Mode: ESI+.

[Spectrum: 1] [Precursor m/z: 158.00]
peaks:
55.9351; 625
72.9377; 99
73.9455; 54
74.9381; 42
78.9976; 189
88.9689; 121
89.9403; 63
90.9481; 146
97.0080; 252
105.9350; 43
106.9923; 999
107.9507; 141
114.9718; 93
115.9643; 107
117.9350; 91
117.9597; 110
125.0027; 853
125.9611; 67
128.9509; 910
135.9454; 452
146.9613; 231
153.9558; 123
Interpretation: Reads as inorganic or metal-containing ion. Retention 2.6 min.

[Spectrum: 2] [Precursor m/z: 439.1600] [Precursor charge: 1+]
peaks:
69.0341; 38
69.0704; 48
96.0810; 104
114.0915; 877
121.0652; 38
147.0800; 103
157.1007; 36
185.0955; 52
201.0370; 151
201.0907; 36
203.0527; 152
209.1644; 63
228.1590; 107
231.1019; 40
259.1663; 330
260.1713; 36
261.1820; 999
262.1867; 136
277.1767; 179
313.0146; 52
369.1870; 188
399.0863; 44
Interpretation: Small ions: 114.0915 C6H12NO+, 96.0810 C6H10N+. No confident formula. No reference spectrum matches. Retention 2.7 min.

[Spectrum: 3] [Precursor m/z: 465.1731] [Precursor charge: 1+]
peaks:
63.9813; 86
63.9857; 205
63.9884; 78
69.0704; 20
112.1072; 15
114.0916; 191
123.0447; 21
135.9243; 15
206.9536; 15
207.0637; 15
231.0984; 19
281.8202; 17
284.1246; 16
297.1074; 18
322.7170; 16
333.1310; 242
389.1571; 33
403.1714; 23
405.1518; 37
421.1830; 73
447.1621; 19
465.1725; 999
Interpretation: Small ions: 123.0447 C7H7O2+, 114.0916 C6H12NO+, 69.0704 C5H9+. No confident formula. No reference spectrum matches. Retention 2.6 min.

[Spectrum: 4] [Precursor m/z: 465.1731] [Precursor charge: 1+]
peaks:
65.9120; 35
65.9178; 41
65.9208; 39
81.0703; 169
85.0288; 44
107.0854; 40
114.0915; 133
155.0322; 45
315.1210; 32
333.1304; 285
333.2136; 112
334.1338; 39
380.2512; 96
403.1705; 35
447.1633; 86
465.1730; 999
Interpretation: Small ions: 114.0915 C6H12NO+, 107.0854 C8H11+, 85.0288 C4H5O2+, 81.0703 C6H9+. No confident formula. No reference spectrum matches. Retention 2.7 min.

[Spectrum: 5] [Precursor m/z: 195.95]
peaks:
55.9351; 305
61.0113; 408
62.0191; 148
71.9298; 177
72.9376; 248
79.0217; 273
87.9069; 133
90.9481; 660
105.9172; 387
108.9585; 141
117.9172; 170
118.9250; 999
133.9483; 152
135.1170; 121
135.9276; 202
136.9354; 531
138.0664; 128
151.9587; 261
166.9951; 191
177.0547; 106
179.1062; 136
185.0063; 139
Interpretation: Reads as inorganic or metal-containing ion. Retention 2.7 min.

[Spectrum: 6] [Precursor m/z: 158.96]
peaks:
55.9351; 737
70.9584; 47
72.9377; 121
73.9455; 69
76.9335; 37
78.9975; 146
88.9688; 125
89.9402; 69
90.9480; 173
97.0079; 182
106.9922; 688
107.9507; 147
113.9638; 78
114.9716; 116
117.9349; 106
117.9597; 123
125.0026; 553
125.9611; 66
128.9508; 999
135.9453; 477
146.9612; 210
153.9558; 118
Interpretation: Reads as inorganic or metal-containing ion. Retention 2.6 min.

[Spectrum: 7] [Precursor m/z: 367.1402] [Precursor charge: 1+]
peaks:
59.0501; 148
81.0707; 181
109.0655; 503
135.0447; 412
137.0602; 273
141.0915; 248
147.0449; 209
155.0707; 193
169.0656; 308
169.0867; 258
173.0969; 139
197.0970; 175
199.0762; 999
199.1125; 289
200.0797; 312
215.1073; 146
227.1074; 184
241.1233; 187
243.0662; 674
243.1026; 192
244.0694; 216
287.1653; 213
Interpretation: Small ions: 169.0867 C9H13O3+, 155.0707 C8H11O3+, 141.0915 C8H13O2+, 137.0602 C8H9O2+. No confident formula. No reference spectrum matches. Retention 2.7 min.

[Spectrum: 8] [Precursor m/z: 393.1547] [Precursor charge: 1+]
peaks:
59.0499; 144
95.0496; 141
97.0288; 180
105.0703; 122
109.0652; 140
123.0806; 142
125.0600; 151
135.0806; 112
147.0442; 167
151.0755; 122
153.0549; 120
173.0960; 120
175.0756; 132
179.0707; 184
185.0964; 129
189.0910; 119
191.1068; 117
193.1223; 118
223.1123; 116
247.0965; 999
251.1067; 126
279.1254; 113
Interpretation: Probably not a sample metabolite as such: calcium adduct ion, CaC14H29N2O8+. Retention 2.7 min.

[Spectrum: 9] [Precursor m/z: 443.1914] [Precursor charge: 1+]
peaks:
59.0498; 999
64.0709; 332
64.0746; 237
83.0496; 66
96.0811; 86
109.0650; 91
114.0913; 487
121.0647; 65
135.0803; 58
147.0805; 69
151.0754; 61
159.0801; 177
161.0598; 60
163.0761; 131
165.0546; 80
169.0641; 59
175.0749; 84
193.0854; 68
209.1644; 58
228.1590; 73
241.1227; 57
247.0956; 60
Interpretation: Small ions: 135.0803 C9H11O+, 121.0647 C8H9O+, 114.0913 C6H12NO+, 109.0650 C7H9O+, 96.0811 C6H10N+, 83.0496 C5H7O+. No confident formula. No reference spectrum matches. Retention 2.6 min.

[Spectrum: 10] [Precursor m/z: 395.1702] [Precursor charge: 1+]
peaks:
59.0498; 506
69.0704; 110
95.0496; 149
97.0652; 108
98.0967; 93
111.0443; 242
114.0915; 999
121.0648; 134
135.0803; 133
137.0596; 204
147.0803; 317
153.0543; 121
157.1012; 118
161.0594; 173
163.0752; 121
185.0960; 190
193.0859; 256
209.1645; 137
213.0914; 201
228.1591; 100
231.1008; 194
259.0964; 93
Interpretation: Small ions: 157.1012 C12H13+, 147.0803 C10H11O+, 135.0803 C9H11O+, 121.0648 C8H9O+, 114.0915 C6H12NO+, 111.0443 C6H7O2+, 98.0967 C6H12N+, 97.0652 C6H9O+, 95.0496 C6H7O+, 69.0704 C5H9+. No confident formula. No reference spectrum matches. Retention 2.6 min.

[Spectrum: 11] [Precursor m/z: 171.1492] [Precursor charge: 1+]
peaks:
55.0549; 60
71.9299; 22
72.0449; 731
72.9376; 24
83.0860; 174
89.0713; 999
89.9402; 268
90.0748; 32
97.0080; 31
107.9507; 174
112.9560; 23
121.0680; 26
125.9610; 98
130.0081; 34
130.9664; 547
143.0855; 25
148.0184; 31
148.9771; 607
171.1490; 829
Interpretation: Small ions: 89.0713 C3H9N2O+, 83.0860 C6H11+, 72.0449 C3H6NO+. No confident formula. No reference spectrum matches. Retention 2.5 min.

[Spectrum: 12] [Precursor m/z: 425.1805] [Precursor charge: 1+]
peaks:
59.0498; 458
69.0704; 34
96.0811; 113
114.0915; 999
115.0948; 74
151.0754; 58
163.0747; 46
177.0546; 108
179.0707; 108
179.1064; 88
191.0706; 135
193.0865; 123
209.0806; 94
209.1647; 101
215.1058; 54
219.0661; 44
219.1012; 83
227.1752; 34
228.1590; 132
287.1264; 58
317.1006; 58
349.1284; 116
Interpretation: Small ions: 114.0915 C6H12NO+, 96.0811 C6H10N+. No confident formula. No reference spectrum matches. Retention 2.7 min.

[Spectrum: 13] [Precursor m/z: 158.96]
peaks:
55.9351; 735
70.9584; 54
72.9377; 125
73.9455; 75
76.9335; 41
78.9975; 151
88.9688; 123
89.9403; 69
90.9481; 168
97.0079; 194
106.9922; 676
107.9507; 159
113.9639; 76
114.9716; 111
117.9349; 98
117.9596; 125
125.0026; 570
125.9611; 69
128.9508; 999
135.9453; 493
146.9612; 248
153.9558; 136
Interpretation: Reads as inorganic or metal-containing ion. Retention 2.6 min.

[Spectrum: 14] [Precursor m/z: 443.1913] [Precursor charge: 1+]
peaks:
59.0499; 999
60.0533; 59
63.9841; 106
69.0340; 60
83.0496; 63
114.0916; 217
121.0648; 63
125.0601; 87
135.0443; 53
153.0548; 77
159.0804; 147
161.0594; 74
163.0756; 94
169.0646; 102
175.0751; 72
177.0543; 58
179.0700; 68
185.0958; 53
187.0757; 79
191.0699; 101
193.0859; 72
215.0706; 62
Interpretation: Small ions: 159.0804 C11H11O+, 153.0548 C8H9O3+, 125.0601 C7H9O2+, 121.0648 C8H9O+, 114.0916 C6H12NO+, 83.0496 C5H7O+, 69.0340 C4H5O+. No confident formula. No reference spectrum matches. Retention 2.6 min.

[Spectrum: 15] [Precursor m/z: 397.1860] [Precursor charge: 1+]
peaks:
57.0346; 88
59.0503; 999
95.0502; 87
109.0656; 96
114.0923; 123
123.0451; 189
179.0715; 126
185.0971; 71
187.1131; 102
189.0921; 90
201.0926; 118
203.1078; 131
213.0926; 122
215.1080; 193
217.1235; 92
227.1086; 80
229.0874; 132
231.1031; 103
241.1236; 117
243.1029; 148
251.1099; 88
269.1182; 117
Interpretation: Probably not a sample metabolite as such: calcium adduct ion, CaC14H33N2O8+. Retention 2.7 min.

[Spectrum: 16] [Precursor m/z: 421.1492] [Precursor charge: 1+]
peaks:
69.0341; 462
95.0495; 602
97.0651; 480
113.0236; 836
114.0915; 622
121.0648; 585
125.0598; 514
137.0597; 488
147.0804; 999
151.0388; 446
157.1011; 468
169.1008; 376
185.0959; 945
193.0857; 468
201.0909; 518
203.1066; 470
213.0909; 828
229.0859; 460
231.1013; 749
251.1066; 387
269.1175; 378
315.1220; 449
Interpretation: Small ions: 157.1011 C12H13+, 151.0388 C8H7O3+, 147.0804 C10H11O+, 125.0598 C7H9O2+, 121.0648 C8H9O+, 114.0915 C6H12NO+, 113.0236 C5H5O3+, 97.0651 C6H9O+, 95.0495 C6H7O+, 69.0341 C4H5O+. No confident formula. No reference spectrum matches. Retention 2.6 min.

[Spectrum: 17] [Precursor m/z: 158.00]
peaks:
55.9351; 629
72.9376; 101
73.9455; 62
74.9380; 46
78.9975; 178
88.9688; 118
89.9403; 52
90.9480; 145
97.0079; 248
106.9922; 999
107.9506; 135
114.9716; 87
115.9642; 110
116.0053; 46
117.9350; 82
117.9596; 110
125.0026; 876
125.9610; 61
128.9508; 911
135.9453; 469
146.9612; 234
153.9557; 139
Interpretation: Reads as inorganic or metal-containing ion. Retention 2.5 min.

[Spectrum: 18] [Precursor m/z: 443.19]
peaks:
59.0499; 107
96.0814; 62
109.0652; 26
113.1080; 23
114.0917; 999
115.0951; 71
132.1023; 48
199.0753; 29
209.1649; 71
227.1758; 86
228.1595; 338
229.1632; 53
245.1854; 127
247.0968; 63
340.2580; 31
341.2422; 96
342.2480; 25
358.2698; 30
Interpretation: Small ions: 114.0917 C6H12NO+, 96.0814 C6H10N+. No confident formula. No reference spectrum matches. Retention 2.7 min.

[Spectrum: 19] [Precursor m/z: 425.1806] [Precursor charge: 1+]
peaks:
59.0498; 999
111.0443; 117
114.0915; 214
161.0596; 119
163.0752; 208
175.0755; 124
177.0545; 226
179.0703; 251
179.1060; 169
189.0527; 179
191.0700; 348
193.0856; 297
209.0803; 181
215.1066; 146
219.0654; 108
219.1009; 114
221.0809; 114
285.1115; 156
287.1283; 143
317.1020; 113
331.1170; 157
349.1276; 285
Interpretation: Small ions: 114.0915 C6H12NO+, 111.0443 C6H7O2+. No confident formula. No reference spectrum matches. Retention 2.6 min.

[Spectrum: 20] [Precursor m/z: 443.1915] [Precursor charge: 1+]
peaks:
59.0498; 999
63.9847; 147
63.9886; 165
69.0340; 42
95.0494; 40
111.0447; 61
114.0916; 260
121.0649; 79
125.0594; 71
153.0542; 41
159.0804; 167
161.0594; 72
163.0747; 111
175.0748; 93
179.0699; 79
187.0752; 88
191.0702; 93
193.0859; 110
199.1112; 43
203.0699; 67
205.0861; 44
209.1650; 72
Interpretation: Small ions: 159.0804 C11H11O+, 121.0649 C8H9O+, 114.0916 C6H12NO+, 111.0447 C6H7O2+. No confident formula. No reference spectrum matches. Retention 2.6 min.

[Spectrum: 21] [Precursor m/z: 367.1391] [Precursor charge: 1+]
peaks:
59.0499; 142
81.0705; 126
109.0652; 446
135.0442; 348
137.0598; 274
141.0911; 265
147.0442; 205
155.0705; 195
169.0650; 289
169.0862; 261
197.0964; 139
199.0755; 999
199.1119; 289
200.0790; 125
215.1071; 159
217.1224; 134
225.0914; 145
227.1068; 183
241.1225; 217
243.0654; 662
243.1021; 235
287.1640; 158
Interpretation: Small ions: 155.0705 C8H11O3+, 141.0911 C8H13O2+, 109.0652 C7H9O+, 81.0705 C6H9+. No confident formula. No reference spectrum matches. Retention 2.7 min.

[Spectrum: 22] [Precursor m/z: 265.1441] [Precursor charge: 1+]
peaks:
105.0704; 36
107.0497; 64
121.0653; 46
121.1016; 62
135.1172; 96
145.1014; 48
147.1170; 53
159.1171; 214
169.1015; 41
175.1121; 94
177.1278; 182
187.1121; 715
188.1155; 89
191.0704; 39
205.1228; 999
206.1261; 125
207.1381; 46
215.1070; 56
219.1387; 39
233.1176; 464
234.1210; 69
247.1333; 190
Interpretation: Small ions: 159.1171 C12H15+, 147.1170 C11H15+, 135.1172 C10H15+, 107.0497 C7H7O+. No confident formula. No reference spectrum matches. Retention 2.7 min.

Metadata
Species: Euphorbiaceae
Instrument: Q-Exactive Plus
Preparation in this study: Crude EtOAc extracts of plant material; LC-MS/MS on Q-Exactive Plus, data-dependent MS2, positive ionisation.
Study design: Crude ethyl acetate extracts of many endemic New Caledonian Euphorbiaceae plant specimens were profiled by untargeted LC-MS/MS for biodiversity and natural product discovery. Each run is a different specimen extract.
Method: Q-Exactive Plus, ddMS2, positive mode
Setting: New Caledonia
Material: plant crude extract
Extract: ethyl acetate
Title: New Caledonian Euphorbiaceae part2
